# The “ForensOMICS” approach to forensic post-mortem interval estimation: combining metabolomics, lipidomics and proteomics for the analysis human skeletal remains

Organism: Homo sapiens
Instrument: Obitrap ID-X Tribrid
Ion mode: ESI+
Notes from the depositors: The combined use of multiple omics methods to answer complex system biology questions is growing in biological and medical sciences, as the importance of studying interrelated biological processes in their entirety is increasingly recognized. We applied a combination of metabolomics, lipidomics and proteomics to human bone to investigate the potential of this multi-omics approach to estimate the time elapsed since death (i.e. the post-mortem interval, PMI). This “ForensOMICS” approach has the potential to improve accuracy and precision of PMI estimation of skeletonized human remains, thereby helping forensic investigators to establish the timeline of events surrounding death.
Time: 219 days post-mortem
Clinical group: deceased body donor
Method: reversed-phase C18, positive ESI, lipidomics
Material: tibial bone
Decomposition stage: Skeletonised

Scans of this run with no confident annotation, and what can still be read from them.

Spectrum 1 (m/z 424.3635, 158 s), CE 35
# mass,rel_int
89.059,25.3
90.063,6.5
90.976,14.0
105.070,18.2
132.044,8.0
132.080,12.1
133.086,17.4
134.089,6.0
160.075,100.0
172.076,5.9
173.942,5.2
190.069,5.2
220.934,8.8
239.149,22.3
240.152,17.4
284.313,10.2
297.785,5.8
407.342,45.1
Ion formula C22H50NO6+; adduct and structure open. A better scan would help confirm this.

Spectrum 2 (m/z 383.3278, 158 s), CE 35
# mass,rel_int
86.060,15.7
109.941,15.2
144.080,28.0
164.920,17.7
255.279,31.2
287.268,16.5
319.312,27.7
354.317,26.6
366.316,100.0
Losses from the precursor: CH2O2 + H2O to 319.312. Low-mass fragments fit 144.080 C10H10N+, 86.060 C4H8NO+.

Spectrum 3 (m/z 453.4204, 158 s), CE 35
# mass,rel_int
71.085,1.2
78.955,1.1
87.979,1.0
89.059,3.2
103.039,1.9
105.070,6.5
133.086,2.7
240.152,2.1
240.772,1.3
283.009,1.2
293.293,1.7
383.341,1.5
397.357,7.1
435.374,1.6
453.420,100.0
Losses from the precursor: C4H8 to 397.357. Low-mass fragments fit 105.070 C8H9+, 103.039 C4H7O3+, 89.059 C4H9O2+, 71.085 C5H11+.

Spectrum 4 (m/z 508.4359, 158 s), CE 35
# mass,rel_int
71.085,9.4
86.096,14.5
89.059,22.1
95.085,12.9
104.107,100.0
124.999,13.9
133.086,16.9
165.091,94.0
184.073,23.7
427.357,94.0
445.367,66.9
Ion formula probably C31H58NO4+. Estimated probability 0.51.
Assigned peaks: m/z 445.367 C29H49O3+; m/z 427.357 C29H47O2+; m/z 184.073 C9H12O4+•; m/z 165.091 C10H13O2+; m/z 95.085 C7H11+; m/z 71.085 C5H11+

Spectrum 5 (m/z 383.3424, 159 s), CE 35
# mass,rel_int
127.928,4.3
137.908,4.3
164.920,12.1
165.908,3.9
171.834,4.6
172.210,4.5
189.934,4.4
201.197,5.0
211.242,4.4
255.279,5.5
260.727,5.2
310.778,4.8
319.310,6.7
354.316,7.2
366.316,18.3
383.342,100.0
Ion formula probably C26H43N2+. A better scan would help confirm this.

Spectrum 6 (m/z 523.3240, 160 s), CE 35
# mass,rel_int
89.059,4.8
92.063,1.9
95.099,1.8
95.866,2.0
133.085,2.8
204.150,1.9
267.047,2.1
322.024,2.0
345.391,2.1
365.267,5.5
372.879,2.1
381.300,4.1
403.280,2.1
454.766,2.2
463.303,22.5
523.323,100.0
Ion C27H48NaO8+, likely [M+Na]+ of C27H48O8; structure open. A better scan would help confirm this. Estimated probability 0.92.
Structure candidates for C27H48O8 [M+Na]+, most likely first: 2,3-diacetyloxypropyl 12-acetyloxyoctadecanoate, CCCCCCC(CCCCCCCCCCC(=O)OCC(COC(C)=O)OC(C)=O)OC(C)=O (0.21); 2,3-diacetyloxypropyl 3-acetyloxyoctadecanoate, CCCCCCCCCCCCCCCC(CC(=O)OCC(COC(C)=O)OC(C)=O)OC(C)=O (0.08); 2,3-diacetyloxypropyl 10-acetyloxyoctadecanoate, CCCCCCCCC(CCCCCCCCC(=O)OCC(COC(C)=O)OC(C)=O)OC(C)=O (0.04); 2,3-diacetyloxypropyl 9-acetyloxyoctadecanoate, CCCCCCCCCC(CCCCCCCC(=O)OCC(COC(C)=O)OC(C)=O)OC(C)=O (0.04); CCCCCCCC(CCCCCCCCCC(=O)OCC(COC(C)=O)OC(C)=O)OC(C)=O (0.04); something else (0.59)
Assigned peaks: m/z 523.323 C27H48NaO8+ (precursor); m/z 403.280 C23H40NaO4+; m/z 381.300 C23H41O4+; m/z 365.267 C22H37O4+; m/z 267.047 C10H12NaO7+

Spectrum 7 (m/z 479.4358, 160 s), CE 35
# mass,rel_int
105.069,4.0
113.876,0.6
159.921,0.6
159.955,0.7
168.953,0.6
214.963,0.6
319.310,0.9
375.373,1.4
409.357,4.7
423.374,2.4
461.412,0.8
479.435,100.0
Tentative formulas, best first: C33H55N2+, score 0.86. Top candidate: [M+H]+ of C33H54N2. Under C33H55N2+: peaks explained: 423.374 C29H47N2+, 409.357 C28H45N2+, 375.373 C25H47N2+, 319.310 C21H39N2+, 105.069 C8H9+. Losses from the precursor: C4H8 to 423.374.

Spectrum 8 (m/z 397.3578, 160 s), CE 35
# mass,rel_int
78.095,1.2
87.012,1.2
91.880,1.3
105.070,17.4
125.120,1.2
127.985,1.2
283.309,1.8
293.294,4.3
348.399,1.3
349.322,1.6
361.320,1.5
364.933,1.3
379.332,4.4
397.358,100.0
Ion formula probably C27H45N2+. A better scan would help confirm this. Estimated probability 0.81.
Assigned peaks: m/z 397.358 C27H45N2+ (precursor); m/z 293.294 C19H37N2+; m/z 283.309 C18H39N2+; m/z 105.070 C8H9+

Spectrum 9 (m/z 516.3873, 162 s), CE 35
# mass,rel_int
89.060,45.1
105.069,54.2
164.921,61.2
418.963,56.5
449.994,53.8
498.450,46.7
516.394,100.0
Ion formula probably C28H54NO7+. A better scan would help confirm this.

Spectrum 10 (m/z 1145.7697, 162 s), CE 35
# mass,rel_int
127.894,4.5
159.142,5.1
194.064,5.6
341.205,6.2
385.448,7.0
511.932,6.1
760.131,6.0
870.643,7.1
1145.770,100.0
Ion formula probably C56H114NaO21+. Another ion of the same compound would help confirm this. The spectrum may be mixed.

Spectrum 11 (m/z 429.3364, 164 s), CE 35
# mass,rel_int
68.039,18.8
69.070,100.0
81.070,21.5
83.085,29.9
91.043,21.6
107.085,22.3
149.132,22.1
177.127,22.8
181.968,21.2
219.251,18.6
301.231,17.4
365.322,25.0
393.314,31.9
Ion formula C28H45O3+; adduct and structure open. A better scan would help confirm this. Estimated probability 0.92.
Assigned peaks: m/z 393.314 C28H41O+; m/z 177.127 C12H17O+; m/z 149.132 C11H17+; m/z 107.085 C8H11+; m/z 83.085 C6H11+; m/z 81.070 C6H9+; m/z 69.070 C5H9+

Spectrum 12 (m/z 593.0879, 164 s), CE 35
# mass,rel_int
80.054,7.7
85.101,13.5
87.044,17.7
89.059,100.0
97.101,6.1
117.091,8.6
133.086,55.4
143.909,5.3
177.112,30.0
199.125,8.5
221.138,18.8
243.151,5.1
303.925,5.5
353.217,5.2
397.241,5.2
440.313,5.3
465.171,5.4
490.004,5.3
Low-mass fragments fit 117.091 C6H13O2+, 97.101 C7H13+, 89.059 C4H9O2+, 87.044 C4H7O2+, 85.101 C6H13+. The spectrum may be mixed.

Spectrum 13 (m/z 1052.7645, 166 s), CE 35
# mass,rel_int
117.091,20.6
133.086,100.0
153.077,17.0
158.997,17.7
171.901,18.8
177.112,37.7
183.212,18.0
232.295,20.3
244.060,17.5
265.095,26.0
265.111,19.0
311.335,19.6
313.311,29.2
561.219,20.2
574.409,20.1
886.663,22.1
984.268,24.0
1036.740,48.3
Low-mass fragments fit 153.077 C6H9N4O+, 117.091 C6H13O2+.

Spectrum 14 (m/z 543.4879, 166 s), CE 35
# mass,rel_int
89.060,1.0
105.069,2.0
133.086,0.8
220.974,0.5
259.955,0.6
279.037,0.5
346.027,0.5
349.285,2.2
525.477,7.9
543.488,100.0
Ion formula probably C35H63N2O2+. Another ion of the same compound would help confirm this. Estimated probability 0.77.
Assigned peaks: m/z 543.488 C35H63N2O2+ (precursor); m/z 525.477 C35H61N2O+; m/z 349.285 C21H37N2O2+; m/z 105.069 C8H9+

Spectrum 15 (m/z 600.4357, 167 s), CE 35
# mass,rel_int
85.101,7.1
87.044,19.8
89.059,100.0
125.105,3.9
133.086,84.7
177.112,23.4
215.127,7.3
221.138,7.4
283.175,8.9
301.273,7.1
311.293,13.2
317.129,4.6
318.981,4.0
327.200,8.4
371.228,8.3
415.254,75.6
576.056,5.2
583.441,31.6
Low-mass fragments fit 89.059 C4H9O2+, 87.044 C4H7O2+, 85.101 C6H13+. The spectrum may be mixed.

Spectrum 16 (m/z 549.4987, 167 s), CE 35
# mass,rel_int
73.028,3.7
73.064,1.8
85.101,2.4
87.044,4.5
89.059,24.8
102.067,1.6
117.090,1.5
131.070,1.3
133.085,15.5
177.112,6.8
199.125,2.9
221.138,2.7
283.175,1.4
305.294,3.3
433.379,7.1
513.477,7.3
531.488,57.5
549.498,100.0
Ion formula probably C34H65N2O3+. Estimated probability 0.53. The spectrum may be mixed.
Structure candidates for C34H64N2O3 [M+H]+, most likely first: CCCCCCCCCCCCC(O)C1CCC(C(O)CCCCCCCCCCCCc2ccnn2C)O1 (0.40); something else (0.60)
Assigned peaks: m/z 549.498 C34H65N2O3+ (precursor); m/z 531.488 C34H63N2O2+; m/z 513.477 C34H61N2O+; m/z 433.379 C27H49N2O2+; m/z 305.294 C20H37N2+; m/z 87.044 C4H7O2+; m/z 85.101 C6H13+; m/z 73.028 C3H5O2+

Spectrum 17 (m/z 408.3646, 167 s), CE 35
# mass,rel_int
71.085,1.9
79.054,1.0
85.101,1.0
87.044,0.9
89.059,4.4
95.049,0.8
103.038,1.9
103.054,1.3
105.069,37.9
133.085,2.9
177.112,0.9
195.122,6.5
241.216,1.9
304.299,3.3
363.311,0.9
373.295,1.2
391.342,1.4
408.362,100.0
Low-mass fragments fit 105.069 C8H9+, 89.059 C4H9O2+, 71.085 C5H11+.

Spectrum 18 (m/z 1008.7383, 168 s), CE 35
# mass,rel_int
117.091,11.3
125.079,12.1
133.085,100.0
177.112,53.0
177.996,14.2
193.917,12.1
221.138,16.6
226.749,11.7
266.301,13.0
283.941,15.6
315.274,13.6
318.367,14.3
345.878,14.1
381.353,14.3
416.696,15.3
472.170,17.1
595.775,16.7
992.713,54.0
Low-mass fragments fit 117.091 C6H13O2+.

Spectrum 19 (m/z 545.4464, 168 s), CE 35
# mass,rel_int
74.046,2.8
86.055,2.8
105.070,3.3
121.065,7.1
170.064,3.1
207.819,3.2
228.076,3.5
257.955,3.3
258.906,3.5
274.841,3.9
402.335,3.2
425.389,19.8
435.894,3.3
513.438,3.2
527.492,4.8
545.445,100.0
Low-mass fragments fit 121.065 C8H9O+, 105.070 C8H9+.

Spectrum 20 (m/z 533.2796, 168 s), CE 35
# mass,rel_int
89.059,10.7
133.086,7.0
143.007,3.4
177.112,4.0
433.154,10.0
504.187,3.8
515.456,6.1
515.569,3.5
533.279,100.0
Ion C35H37N2O3+, likely [M+H]+ of C35H36N2O3; structure open. A better scan would help confirm this. Estimated probability 0.81. The spectrum may be mixed.
Structure candidates for C35H36N2O3 [M+H]+, most likely first: 2-Anilino-3-methyl-6-(dibutylamino)fluoran, CCCCN(CCCC)c1ccc2c(c1)Oc1cc(C)c(Nc3ccccc3)cc1C21OC(=O)c2ccccc21 (0.22); CCCCCCN(CC)c1ccc2c(c1)Oc1cc(C)c(Nc3ccccc3)cc1C21OC(=O)c2ccccc21 (0.08); CCCCN(CCCC)c1ccc2c(c1)Oc1cc(Nc3ccccc3)c(C)cc1C21OC(=O)c2ccccc21 (0.03); CCCCN(CCCC)c1ccc2c(c1)C1(OC(=O)c3ccccc31)c1cc(Nc3ccccc3)c(C)cc1O2 (0.03); something else (0.64)
Assigned peaks: m/z 533.279 C35H37N2O3+ (precursor); m/z 433.154 C28H21N2O3+

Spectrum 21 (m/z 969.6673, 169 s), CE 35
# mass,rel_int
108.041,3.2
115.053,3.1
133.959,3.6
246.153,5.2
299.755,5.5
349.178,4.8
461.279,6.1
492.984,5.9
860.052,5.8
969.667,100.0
Ion formula probably C48H98NaO17+. Another ion of the same compound would help confirm this.

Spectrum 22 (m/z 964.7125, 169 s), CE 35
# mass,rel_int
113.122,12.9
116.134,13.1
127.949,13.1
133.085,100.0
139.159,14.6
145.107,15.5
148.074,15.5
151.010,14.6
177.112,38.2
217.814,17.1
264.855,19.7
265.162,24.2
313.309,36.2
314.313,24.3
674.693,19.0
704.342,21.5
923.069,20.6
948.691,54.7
Ion formula C48H102NO17+; adduct and structure open. A better scan would help confirm this.

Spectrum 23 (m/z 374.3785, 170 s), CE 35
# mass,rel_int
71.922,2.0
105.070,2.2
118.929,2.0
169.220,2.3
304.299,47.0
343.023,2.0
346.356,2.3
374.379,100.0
Ion formula C26H48N+; adduct and structure open. Class: Pyridines and derivatives. A better scan would help confirm this. Estimated probability 0.96.
Structure candidates for C26H48N [M]+, most likely first: 3,5-dioctyl-1-pentylpyridin-1-ium, CCCCCCCCc1cc(CCCCCCCC)c[n+](CCCCC)c1 (0.11); 3,4-dioctyl-1-pentylpyridin-1-ium, CCCCCCCCc1cc[n+](CCCCC)cc1CCCCCCCC (0.04); 4-hexadecyl-1-pentylpyridin-1-ium, CCCCCCCCCCCCCCCCc1cc[n+](CCCCC)cc1 (0.03); something else (0.82)
Assigned peaks: m/z 374.379 C26H48N+ (precursor); m/z 304.299 C21H38N+; m/z 105.070 C8H9+

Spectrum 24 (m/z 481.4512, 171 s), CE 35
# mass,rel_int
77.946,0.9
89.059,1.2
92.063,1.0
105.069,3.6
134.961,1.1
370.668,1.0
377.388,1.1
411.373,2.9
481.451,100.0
Low-mass fragments fit 105.069 C8H9+, 89.059 C4H9O2+.

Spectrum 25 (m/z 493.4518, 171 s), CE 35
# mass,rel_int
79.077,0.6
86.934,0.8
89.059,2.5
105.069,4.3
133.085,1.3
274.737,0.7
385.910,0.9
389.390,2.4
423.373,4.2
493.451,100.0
Low-mass fragments fit 105.069 C8H9+, 89.059 C4H9O2+.
